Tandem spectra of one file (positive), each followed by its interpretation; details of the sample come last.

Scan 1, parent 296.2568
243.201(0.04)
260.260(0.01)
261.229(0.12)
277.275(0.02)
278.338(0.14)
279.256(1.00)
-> Tentative composition C18H34NO2+. (p = 0.84). Retention 10.9 min.

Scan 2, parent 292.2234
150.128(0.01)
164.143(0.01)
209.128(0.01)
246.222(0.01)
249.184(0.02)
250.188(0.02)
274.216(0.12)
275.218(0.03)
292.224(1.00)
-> Tentative composition C16H31NNaO2+. Another ion of the same compound would help confirm this. Retention 11.6 min.

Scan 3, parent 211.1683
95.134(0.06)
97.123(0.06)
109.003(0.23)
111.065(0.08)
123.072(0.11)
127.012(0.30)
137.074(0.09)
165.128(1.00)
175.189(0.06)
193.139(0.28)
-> C13H23O2+; most likely C13H22O2 as [M+H]+. No structure assigned. (p = 0.78). Retention 11.5 min.
Possible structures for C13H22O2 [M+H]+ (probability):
CCOC1CCC(=O)C2C(C)CCCC12: 0.22
CCOC1CC(=O)C2C(C)CCC2C1C: 0.10
ethyl (2E)-4,8-dimethylnona-2,7-dienoate, CCOC(=O)C=CC(C)CCC=C(C)C: 0.08
not listed: 0.60
Fragment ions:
165.128: C11H17O+ (C2H6O lost)

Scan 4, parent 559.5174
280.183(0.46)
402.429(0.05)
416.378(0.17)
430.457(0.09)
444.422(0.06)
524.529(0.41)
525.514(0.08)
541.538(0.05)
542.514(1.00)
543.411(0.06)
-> Tentative composition C36H67N2O2+. A better scan would help confirm this. Retention 13.0 min.

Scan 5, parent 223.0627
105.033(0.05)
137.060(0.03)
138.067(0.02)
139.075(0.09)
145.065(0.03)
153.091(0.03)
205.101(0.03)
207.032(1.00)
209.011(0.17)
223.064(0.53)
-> Reads as siloxane background ion. (p = 0.95). Retention 12.4 min.

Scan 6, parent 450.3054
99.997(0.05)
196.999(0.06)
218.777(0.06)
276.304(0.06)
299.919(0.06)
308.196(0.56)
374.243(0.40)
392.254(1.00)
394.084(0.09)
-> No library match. Formula: undetermined. Retention 10.0 min.

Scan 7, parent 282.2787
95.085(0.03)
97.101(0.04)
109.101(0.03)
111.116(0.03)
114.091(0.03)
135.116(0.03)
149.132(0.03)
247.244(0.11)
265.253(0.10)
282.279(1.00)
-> Composition C18H36NO+; not identified further. Likely class: Fatty Acyls. (p = 1.00). Retention 12.9 min.
Fragment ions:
95.085: C7H11+ (C11H25NO lost)
97.101: C7H13+ (C11H23NO lost)
109.101: C8H13+ (C10H23NO lost)
111.116: C8H15+ (C10H21NO lost)
114.091: C6H12NO+ (C12H24 lost)
135.116: C10H15+ (C8H21NO lost)
149.132: C11H17+ (C7H19NO lost)
265.253: C18H33O+ (NH3 lost)
282.279: C18H36NO+ precursor

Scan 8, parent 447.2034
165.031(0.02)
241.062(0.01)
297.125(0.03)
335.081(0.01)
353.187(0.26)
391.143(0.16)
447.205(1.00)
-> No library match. Tentative formulas, best first: C21H37O6P2+ 0.41. Neutral losses: C4H8 to 391.143. Retention 11.0 min.

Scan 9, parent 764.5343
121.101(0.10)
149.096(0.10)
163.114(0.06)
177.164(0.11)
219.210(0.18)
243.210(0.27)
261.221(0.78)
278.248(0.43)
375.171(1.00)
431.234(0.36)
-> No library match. Formula: undetermined. By mass alone: 121.101 C9H13+. Retention 12.0 min.

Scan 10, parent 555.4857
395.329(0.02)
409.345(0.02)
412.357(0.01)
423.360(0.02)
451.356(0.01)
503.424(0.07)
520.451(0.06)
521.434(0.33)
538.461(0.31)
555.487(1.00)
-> Tentative composition C36H63N2O2+. A better scan would help confirm this. Retention 11.5 min.

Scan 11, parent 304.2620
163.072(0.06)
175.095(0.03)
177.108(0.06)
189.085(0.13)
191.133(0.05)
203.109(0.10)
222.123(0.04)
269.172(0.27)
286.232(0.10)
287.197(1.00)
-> Tentative composition C20H34NO+. Much of the strong signal is not assigned to this ion. Retention 13.5 min.

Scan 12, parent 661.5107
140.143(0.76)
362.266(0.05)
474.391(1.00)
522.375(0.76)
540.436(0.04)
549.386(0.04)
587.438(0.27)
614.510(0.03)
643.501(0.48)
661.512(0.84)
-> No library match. Formula: undetermined. Neutral losses: H2O to 643.501. By mass alone: 140.143 C9H18N+. Retention 10.7 min.

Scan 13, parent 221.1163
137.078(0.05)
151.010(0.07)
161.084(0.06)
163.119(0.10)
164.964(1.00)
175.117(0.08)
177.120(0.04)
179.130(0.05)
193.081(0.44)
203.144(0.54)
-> Composition C13H17O3+; not identified further. A better scan would help confirm this. Much of the strong signal is not assigned to this ion. Retention 11.0 min.

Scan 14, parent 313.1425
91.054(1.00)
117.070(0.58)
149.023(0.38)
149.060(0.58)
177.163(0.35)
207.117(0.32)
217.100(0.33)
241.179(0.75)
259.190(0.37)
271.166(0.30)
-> Tentative composition C19H21O4+. (p = 0.86). Retention 13.2 min.
Possible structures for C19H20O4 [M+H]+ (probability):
Benzyl butyl phthalate, CCCCOC(=O)c1ccccc1C(=O)OCc1ccccc1: 0.26
not listed: 0.74
Fragment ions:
91.054: C7H7+
117.070: C9H9+ (C10H12O4 lost)
149.023: C8H5O3+ (C11H16O lost)
149.060: C9H9O2+ (C10H12O2 lost)
207.117: C16H15+ (C3H6O4 lost)
217.100: C17H13+ (C2H8O4 lost)

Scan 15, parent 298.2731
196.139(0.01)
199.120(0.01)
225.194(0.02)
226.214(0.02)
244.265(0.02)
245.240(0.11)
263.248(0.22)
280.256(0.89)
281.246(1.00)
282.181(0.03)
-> Tentative composition C18H36NO2+. A better scan would help confirm this. Much of the strong signal is not assigned to this ion. Retention 12.0 min.

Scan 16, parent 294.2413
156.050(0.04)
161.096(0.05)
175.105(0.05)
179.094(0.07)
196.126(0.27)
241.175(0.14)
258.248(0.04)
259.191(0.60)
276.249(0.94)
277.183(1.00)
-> Tentative composition C18H32NO2+. Much of the strong signal is not assigned to this ion. Retention 10.6 min.

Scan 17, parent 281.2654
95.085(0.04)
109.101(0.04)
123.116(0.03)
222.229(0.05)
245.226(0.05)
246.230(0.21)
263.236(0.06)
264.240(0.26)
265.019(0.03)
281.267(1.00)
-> Composition C18H34NO+; not identified further. The selected precursor is its M+1 isotope peak. Retention 11.6 min.

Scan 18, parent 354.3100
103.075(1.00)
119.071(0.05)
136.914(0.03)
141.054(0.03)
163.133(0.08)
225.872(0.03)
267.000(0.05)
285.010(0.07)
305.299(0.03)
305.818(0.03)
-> Reads as siloxane background ion. A better scan would help confirm this. (p = 0.93). Retention 10.8 min.

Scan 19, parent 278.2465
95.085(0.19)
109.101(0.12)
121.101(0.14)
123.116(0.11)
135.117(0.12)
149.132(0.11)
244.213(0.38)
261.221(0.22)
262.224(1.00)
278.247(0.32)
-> Tentative composition C18H32NO+. A better scan would help confirm this. Much of the strong signal is not assigned to this ion. Retention 11.2 min.

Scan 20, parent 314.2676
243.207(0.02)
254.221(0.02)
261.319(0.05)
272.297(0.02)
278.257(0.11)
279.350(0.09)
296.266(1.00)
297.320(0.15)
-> Composition C18H36NO3+; not identified further. Much of the strong signal is not assigned to this ion. Retention 10.6 min.

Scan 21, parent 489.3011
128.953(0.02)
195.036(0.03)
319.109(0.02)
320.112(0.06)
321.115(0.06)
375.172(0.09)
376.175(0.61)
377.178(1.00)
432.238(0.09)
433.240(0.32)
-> Tentative composition C29H44O4P+. The selected precursor is its M+2 isotope peak. Retention 12.2 min.

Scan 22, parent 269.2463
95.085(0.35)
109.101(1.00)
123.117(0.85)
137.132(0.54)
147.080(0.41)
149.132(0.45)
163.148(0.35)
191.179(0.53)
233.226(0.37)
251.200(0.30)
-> C17H33O2+; most likely C17H32O2 as [M+H]+. No structure assigned. (p = 0.85). Retention 13.2 min.
Fragment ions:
95.085: C7H11+ (C10H22O2 lost)
109.101: C8H13+ (C9H20O2 lost)
123.117: C9H15+ (C8H18O2 lost)
137.132: C10H17+ (C7H16O2 lost)
191.179: C14H23+ (C3H10O2 lost)
233.226: C17H29+ (2 H2O lost)

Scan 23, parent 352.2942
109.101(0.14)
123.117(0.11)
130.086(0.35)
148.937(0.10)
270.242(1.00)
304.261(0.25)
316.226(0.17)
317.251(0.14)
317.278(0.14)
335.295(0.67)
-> Tentative composition C20H38N3O2+. A better scan would help confirm this. (p = 0.74). Retention 12.0 min.
Fragment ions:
109.101: C8H13+
123.117: C9H15+
130.086: C6H12NO2+
270.242: C16H32NO2+ (C4H6N2 lost)

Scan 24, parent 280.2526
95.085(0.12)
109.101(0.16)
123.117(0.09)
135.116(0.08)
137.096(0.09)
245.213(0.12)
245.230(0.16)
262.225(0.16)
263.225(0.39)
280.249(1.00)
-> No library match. Formula: undetermined. Retention 10.6 min.

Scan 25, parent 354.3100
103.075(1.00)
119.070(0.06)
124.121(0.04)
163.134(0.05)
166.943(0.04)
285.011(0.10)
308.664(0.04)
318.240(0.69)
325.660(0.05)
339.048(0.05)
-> Reads as siloxane background ion. A better scan would help confirm this. (p = 0.93). Retention 11.9 min.

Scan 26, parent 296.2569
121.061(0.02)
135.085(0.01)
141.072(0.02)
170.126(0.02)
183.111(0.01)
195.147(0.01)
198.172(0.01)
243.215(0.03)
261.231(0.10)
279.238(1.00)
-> Composition C18H34NO2+; not identified further. A better scan would help confirm this. Much of the strong signal is not assigned to this ion. Retention 13.0 min.

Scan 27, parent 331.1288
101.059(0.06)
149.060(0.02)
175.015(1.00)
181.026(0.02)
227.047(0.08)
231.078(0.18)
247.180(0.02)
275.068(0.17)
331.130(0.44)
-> Tentative composition C15H24O6P+. (p = 0.50). Retention 10.2 min.
Possible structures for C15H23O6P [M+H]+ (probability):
CCCCOP(=O)(OCC1(CO)COC1)Oc1ccccc1 (in silico): 0.15
not listed: 0.85
Fragment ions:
101.059: C5H9O2+
175.015: C6H8O4P+ (C9H16O2 lost)
227.047: C10H12O4P+ (C5H12O2 lost)
231.078: C10H16O4P+ (C5H8O2 lost)
275.068: C11H16O6P+ (C4H8 lost)
331.130: C15H24O6P+ precursor

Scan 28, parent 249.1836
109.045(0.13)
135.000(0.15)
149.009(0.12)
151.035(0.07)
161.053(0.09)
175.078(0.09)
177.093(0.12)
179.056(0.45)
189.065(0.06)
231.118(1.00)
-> Composition C16H25O2+; not identified further. A better scan would help confirm this. Much of the strong signal is not assigned to this ion. Retention 10.1 min.

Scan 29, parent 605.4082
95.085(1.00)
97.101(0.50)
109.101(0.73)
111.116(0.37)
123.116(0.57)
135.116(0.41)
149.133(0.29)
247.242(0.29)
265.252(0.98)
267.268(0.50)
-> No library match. Formula: undetermined. By mass alone: 149.133 C11H17+, 135.116 C10H15+, 123.116 C9H15+, 111.116 C8H15+, 109.101 C8H13+, 97.101 C7H13+, 95.085 C7H11+. Retention 12.7 min.

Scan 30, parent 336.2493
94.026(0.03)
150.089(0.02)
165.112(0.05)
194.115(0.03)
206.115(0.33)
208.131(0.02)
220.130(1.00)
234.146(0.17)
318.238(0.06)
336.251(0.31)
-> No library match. Tentative formulas, best first: C18H35NNaO3+ 0.09. Retention 13.2 min.

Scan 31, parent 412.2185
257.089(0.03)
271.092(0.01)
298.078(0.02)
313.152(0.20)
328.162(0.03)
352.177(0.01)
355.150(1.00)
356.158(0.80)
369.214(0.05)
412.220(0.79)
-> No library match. Tentative formulas, best first: C21H31N3NaO4+ 0.11. Neutral losses: C4H8 to 356.158. Retention 13.5 min.

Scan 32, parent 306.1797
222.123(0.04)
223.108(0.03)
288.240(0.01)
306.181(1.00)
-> C16H24N3O3+; most likely C16H23N3O3 as [M+H]+. No structure assigned. (p = 0.74). Retention 13.2 min.
Fragment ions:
222.123: C11H16N3O2+ (C5H8O lost)
223.108: C11H15N2O3+ (C5H9N lost)
306.181: C16H24N3O3+ precursor

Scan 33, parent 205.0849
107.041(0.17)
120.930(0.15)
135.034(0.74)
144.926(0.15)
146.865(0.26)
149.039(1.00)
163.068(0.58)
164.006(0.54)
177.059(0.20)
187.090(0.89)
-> Composition C12H13O3+; not identified further. A better scan would help confirm this. Much of the strong signal is not assigned to this ion. Retention 13.5 min.

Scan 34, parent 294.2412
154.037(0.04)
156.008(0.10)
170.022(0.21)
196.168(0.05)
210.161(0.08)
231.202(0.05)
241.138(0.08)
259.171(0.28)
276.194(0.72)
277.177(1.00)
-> Tentative composition C18H32NO2+. A better scan would help confirm this. Much of the strong signal is not assigned to this ion. Retention 12.8 min.

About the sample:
Species: Homo sapiens
Mass spectrometer: LTQ Orbitrap Velos
Treatment: MERS-CoV delta35 mutant infection
Method: lipidomics, positive mode
Material: Calu-3 2B4 cells
Time: 7 hours
Project: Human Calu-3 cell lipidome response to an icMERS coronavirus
